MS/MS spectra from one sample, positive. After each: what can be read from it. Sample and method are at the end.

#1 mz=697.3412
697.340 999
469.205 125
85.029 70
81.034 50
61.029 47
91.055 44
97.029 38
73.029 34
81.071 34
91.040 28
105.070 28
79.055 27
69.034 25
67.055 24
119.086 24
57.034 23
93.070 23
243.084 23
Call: Tentatively the lipid MGDG 24:4;O4 (C33H54O14, [M+Na]+). Energy setting: 27.5.
Fragment ions: 697.340 C33H54NaO14+ precursor; 469.205 C21H34NaO10+; 243.084 C9H16NaO6+; 119.086 C9H11+; 105.070 C8H9+; 97.029 C5H5O2+; 93.070 C7H9+; 91.055 C7H7+; 91.040 C3H7O3+; 85.029 C4H5O2+; 81.071 C6H9+; 81.034 C5H5O+; 79.055 C6H7+; 73.029 C3H5O2+; 69.034 C4H5O+; 67.055 C5H7+; 61.029 C2H5O2+; 57.034 C3H5O+

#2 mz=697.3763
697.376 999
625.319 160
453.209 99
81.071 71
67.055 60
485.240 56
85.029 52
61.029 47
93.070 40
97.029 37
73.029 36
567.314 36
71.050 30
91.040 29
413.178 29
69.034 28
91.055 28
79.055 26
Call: Ion formula probably C34H58NaO13+. Energy setting: 27.5.
Fragment ions: 697.376 C34H58NaO13+ precursor; 625.319 C30H50NaO12+ loss of C4H8O; 567.314 C28H48NaO10+ loss of C6H10O3; 485.240 C24H37O10+; 453.209 C21H34NaO9+; 413.178 C18H30NaO9+; 97.029 C5H5O2+; 93.070 C7H9+; 91.055 C7H7+; 91.040 C3H7O3+; 85.029 C4H5O2+; 81.071 C6H9+; 79.055 C6H7+; 73.029 C3H5O2+; 71.050 C4H7O+; 69.034 C4H5O+; 67.055 C5H7+; 61.029 C2H5O2+

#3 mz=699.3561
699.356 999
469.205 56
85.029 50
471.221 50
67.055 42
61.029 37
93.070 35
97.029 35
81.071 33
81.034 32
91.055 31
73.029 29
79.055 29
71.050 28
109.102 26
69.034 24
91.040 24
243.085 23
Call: Ion formula probably C33H56NaO14+. Energy setting: 27.5.
Fragment ions: 699.356 C33H56NaO14+ precursor; 471.221 C21H36NaO10+; 469.205 C21H34NaO10+; 243.085 C9H16NaO6+; 109.102 C8H13+; 97.029 C5H5O2+; 93.070 C7H9+; 91.055 C7H7+; 91.040 C3H7O3+; 85.029 C4H5O2+; 81.071 C6H9+; 81.034 C5H5O+; 79.055 C6H7+; 73.029 C3H5O2+; 71.050 C4H7O+; 69.034 C4H5O+; 67.055 C5H7+; 61.029 C2H5O2+

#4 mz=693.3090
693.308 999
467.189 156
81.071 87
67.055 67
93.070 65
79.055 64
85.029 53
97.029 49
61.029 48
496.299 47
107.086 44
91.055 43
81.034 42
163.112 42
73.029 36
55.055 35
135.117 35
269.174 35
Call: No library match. No confident formula. Fragments with one fitting formula: 163.112 C11H15O+, 135.117 C10H15+, 107.086 C8H11+, 97.029 C5H5O2+, 93.070 C7H9+, 91.055 C7H7+, 85.029 C4H5O2+, 81.071 C6H9+, 79.055 C6H7+. Possible markers: 91.055 (benzyl or tropylium). Energy setting: 27.5.

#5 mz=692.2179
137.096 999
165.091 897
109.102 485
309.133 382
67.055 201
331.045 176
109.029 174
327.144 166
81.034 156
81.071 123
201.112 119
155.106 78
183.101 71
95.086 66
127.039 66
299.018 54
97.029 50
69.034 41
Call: Ion formula probably C32H38NO16+. Energy setting: 27.5.
Fragment ions: 331.045 C16H11O8+; 327.144 C16H23O7+; 309.133 C16H21O6+; 201.112 C10H17O4+; 183.101 C10H15O3+; 165.091 C10H13O2+; 155.106 C9H15O2+; 137.096 C9H13O+; 127.039 C6H7O3+; 109.102 C8H13+; 109.029 C6H5O2+; 97.029 C5H5O2+; 95.086 C7H11+; 81.071 C6H9+; 81.034 C5H5O+; 69.034 C4H5O+; 67.055 C5H7+

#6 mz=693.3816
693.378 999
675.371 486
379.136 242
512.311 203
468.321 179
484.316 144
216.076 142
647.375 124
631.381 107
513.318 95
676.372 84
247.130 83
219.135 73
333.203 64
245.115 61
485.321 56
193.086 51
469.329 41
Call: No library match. No confident formula. Losses from the precursor: H2O to 675.371, CH2O2 to 647.375, C6H12O6 to 513.318. Energy setting: 27.5.

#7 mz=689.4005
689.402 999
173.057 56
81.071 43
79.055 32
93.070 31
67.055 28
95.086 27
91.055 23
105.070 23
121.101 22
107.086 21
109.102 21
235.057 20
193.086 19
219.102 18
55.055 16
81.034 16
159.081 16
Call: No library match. No confident formula. Fragments with one fitting formula: 121.101 C9H13+, 109.102 C8H13+, 107.086 C8H11+, 105.070 C8H9+, 95.086 C7H11+, 93.070 C7H9+, 81.071 C6H9+, 81.034 C5H5O+. Energy setting: 27.5.

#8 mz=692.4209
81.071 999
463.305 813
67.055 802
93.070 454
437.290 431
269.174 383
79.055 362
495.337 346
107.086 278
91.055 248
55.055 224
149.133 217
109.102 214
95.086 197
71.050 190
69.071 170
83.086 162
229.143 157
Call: Ion formula probably C34H62NO13+. Energy setting: 27.5.
Fragment ions: 437.290 C25H41O6+; 269.174 C15H25O4+; 229.143 C12H21O4+; 149.133 C11H17+; 109.102 C8H13+; 107.086 C8H11+; 95.086 C7H11+; 93.070 C7H9+; 91.055 C7H7+; 83.086 C6H11+; 81.071 C6H9+; 79.055 C6H7+; 71.050 C4H7O+; 69.071 C5H9+; 67.055 C5H7+; 55.055 C4H7+

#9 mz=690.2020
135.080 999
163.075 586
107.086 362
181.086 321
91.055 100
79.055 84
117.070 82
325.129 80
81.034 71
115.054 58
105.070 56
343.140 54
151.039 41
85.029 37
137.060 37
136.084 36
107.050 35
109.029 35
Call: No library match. Ranked ion formulas (unconfirmed): C32H36NO16+, score 0.48. Fragments with one fitting formula: 135.080 C9H11O+, 117.070 C9H9+, 115.054 C9H7+, 107.086 C8H11+, 105.070 C8H9+, 91.055 C7H7+, 81.034 C5H5O+. Energy setting: 27.5.

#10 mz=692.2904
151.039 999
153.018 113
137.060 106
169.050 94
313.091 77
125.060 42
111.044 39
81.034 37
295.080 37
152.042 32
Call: Tentatively COc1cc(CC(CO)C(CO)Cc2ccc(OC3OC(COC(=O)c4ccc(O)c(OC)c4)C(O)C(O)C3O)c(OC)c2)ccc1O or a related isomer (C34H42O14, [M+NH4]+). Likely class: Lignan glycosides. Energy setting: 27.5.
Possible structures for C34H42O14 [M+NH4]+ (probability): COc1cc(CC(CO)C(CO)Cc2ccc(OC3OC(COC(=O)c4ccc(O)c(OC)c4)C(O)C(O)C3O)c(OC)c2)ccc1O, p=0.34; something else, p=0.66
Fragment ions: 313.091 C14H17O8+; 169.050 C8H9O4+; 153.018 C7H5O4+; 151.039 C8H7O3+; 137.060 C8H9O2+; 125.060 C7H9O2+

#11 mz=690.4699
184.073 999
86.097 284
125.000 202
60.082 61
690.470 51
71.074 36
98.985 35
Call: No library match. Ranked ion formulas (unconfirmed): C36H69NO9P+, score 0.84. The first would be C36H68NO9P as [M+H]+. Under C36H69NO9P+: peaks explained: 184.073 C5H15NO4P+, 125.000 C2H6O4P+, 86.097 C5H12N+, 60.082 C3H10N+. Energy setting: 27.5.

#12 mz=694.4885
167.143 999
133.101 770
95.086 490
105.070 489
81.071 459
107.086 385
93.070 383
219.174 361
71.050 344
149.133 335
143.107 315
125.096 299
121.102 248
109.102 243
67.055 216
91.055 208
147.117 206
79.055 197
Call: Ion formula probably C39H68NO9+. Energy setting: 27.5.
Fragment ions: 219.174 C15H23O+; 167.143 C11H19O+; 149.133 C11H17+; 147.117 C11H15+; 143.107 C8H15O2+; 133.101 C10H13+; 125.096 C8H13O+; 121.102 C9H13+; 109.102 C8H13+; 107.086 C8H11+; 105.070 C8H9+; 95.086 C7H11+; 93.070 C7H9+; 91.055 C7H7+; 81.071 C6H9+; 79.055 C6H7+; 71.050 C4H7O+; 67.055 C5H7+

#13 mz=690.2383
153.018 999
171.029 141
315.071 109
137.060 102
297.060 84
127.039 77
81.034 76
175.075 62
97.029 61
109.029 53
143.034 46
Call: Tentatively COc1cc(C2OCC3C(c4ccc(OC5OC(COC(=O)c6cc(O)c(O)c(O)c6)C(O)C(O)C5O)c(OC)c4)OCC23)ccc1O or a related isomer (C33H36O15, [M+NH4]+). Likely class: Lignan glycosides. Energy setting: 27.5.
Fragment ions: 315.071 C13H15O9+; 297.060 C13H13O8+; 175.075 C11H11O2+; 171.029 C7H7O5+; 153.018 C7H5O4+; 143.034 C6H7O4+; 137.060 C8H9O2+; 127.039 C6H7O3+; 109.029 C6H5O2+; 97.029 C5H5O2+; 81.034 C5H5O+

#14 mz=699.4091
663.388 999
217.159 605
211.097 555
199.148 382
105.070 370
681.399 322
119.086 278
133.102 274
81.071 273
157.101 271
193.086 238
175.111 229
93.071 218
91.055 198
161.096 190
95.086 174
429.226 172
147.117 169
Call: Ion formula probably C40H59O10+. Energy setting: 27.5.
Fragment ions: 681.399 C40H57O9+ loss of H2O; 663.388 C40H55O8+ loss of 2 H2O; 217.159 C15H21O+; 211.097 C11H15O4+; 199.148 C15H19+; 193.086 C11H13O3+; 175.111 C12H15O+; 161.096 C11H13O+; 157.101 C12H13+; 147.117 C11H15+; 133.102 C10H13+; 119.086 C9H11+; 105.070 C8H9+; 95.086 C7H11+; 93.071 C7H9+; 91.055 C7H7+; 81.071 C6H9+

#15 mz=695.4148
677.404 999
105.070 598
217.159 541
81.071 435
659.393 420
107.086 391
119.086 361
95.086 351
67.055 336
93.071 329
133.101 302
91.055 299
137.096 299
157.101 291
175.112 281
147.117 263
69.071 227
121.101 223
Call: Ion formula probably C41H59O9+. Energy setting: 27.5.
Fragment ions: 677.404 C41H57O8+ loss of H2O; 659.393 C41H55O7+ loss of 2 H2O; 217.159 C15H21O+; 175.112 C12H15O+; 157.101 C12H13+; 147.117 C11H15+; 137.096 C9H13O+; 133.101 C10H13+; 121.101 C9H13+; 119.086 C9H11+; 107.086 C8H11+; 105.070 C8H9+; 95.086 C7H11+; 93.071 C7H9+; 91.055 C7H7+; 81.071 C6H9+; 69.071 C5H9+; 67.055 C5H7+

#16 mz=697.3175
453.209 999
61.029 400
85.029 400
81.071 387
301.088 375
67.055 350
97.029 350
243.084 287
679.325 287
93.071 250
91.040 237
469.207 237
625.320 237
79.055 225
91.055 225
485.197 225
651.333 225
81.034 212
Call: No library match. No confident formula. Fragments with one fitting formula: 97.029 C5H5O2+, 91.055 C7H7+, 91.040 C3H7O3+, 85.029 C4H5O2+, 81.071 C6H9+, 81.034 C5H5O+. Possible markers: 91.055 (benzyl or tropylium). Energy setting: 27.5.

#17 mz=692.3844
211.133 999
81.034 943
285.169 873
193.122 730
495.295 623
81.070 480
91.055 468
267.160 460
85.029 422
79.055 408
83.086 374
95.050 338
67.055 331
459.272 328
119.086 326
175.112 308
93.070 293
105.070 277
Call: Tentatively the lipid MGDG 24:4;O4 (C33H54O14, [M+NH4]+). Energy setting: 27.5.
Fragment ions: 495.295 C27H43O8+ loss of C6H15NO6; 285.169 C15H25O5+; 267.160 C15H23O4+; 211.133 C12H19O3+; 193.122 C12H17O2+; 175.112 C12H15O+; 119.086 C9H11+; 105.070 C8H9+; 95.050 C6H7O+; 93.070 C7H9+; 91.055 C7H7+; 85.029 C4H5O2+; 83.086 C6H11+; 81.070 C6H9+; 81.034 C5H5O+; 79.055 C6H7+; 67.055 C5H7+

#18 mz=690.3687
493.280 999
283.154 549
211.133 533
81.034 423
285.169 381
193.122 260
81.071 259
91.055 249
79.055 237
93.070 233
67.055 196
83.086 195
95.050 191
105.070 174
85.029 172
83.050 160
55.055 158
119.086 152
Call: Tentatively the lipid MGDG 24:5;O4 (C33H52O14, [M+NH4]+). Energy setting: 27.5.
Fragment ions: 493.280 C27H41O8+ loss of C6H15NO6; 285.169 C15H25O5+; 283.154 C15H23O5+; 211.133 C12H19O3+; 193.122 C12H17O2+; 119.086 C9H11+; 105.070 C8H9+; 95.050 C6H7O+; 93.070 C7H9+; 91.055 C7H7+; 85.029 C4H5O2+; 83.086 C6H11+; 83.050 C5H7O+; 81.071 C6H9+; 81.034 C5H5O+; 79.055 C6H7+; 67.055 C5H7+; 55.055 C4H7+

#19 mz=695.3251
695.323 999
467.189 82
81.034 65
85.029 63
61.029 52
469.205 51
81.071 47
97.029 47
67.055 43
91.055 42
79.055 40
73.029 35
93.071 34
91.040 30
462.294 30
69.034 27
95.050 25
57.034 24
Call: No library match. No confident formula. Fragments with one fitting formula: 97.029 C5H5O2+, 95.050 C6H7O+, 93.071 C7H9+, 91.055 C7H7+, 91.040 C3H7O3+, 85.029 C4H5O2+, 81.071 C6H9+, 81.034 C5H5O+, 79.055 C6H7+. Possible markers: 91.055 (benzyl or tropylium). Energy setting: 27.5.

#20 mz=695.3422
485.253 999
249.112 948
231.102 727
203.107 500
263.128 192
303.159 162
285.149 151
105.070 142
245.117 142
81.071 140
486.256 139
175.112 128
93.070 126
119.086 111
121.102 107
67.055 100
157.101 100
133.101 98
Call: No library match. Ranked ion formulas (unconfirmed): C39H51O11+, score 0.73. The first would be C39H50O11 as [M+H]+. Under C39H51O11+: main product ions: 485.253 C28H37O7+, 303.159 C18H23O4+, 285.149 C18H21O3+, 263.128 C15H19O4+, 249.112 C14H17O4+, 245.117 C15H17O3+, 231.102 C14H15O3+, 203.107 C13H15O2+, 175.112 C12H15O+, 157.101 C12H13+, 133.101 C10H13+, 121.102 C9H13+, 119.086 C9H11+, 105.070 C8H9+, 93.070 C7H9+, 81.071 C6H9+, 67.055 C5H7+. Energy setting: 27.5.

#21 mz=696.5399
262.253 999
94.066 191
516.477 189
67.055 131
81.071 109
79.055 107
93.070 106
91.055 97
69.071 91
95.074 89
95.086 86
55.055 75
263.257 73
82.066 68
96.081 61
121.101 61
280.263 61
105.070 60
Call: Tentatively the lipid HexCer 34:3;O2 (C40H73NO8, [M+H]+). Energy setting: 27.5.
Fragment ions: 516.477 C34H62NO2+ loss of C6H12O6; 280.263 C18H34NO+; 262.253 C18H32N+; 121.101 C9H13+; 105.070 C8H9+; 96.081 C6H10N+; 95.086 C7H11+; 94.066 C6H8N+; 93.070 C7H9+; 91.055 C7H7+; 82.066 C5H8N+; 81.071 C6H9+; 79.055 C6H7+; 69.071 C5H9+; 67.055 C5H7+; 55.055 C4H7+

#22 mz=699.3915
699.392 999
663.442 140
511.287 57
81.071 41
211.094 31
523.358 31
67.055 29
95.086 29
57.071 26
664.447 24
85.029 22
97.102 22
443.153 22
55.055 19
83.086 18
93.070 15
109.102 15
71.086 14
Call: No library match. No confident formula. Losses from the precursor: C6H8O6 to 523.358. Fragments with one fitting formula: 109.102 C8H13+, 97.102 C7H13+, 95.086 C7H11+, 93.070 C7H9+, 83.086 C6H11+, 81.071 C6H9+. Energy setting: 27.5.

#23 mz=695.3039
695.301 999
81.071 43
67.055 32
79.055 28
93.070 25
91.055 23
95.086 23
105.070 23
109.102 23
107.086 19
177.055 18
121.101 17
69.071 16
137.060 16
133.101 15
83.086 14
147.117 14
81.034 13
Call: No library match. No confident formula. Fragments with one fitting formula: 147.117 C11H15+, 133.101 C10H13+, 121.101 C9H13+, 109.102 C8H13+, 107.086 C8H11+, 105.070 C8H9+, 95.086 C7H11+, 93.070 C7H9+, 91.055 C7H7+, 81.034 C5H5O+, 79.055 C6H7+. Possible markers: 91.055 (benzyl or tropylium). Energy setting: 27.5.

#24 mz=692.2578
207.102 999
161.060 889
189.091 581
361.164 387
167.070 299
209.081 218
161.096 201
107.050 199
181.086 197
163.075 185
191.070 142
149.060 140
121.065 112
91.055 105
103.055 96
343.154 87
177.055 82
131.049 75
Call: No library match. No confident formula. Fragments with one fitting formula: 121.065 C8H9O+, 107.050 C7H7O+, 103.055 C8H7+, 91.055 C7H7+. Energy setting: 27.5.

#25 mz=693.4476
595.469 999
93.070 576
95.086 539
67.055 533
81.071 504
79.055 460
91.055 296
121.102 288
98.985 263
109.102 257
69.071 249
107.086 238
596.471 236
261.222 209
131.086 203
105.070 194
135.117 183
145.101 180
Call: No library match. Ranked ion formulas (unconfirmed): C37H67NaO8P+, score 0.10. Fragments with one fitting formula: 145.101 C11H13+, 135.117 C10H15+, 131.086 C10H11+, 121.102 C9H13+, 109.102 C8H13+, 107.086 C8H11+, 105.070 C8H9+, 95.086 C7H11+, 93.070 C7H9+, 91.055 C7H7+, 79.055 C6H7+. Possible markers: 91.055 (benzyl or tropylium). Energy setting: 27.5.

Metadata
Organism listed for the study: Callistemon rigidus
Mass spectrometer: Q Exactive
Title: Reference metabolome of Callistemon rigidus, several tissues, redundant spectra removed
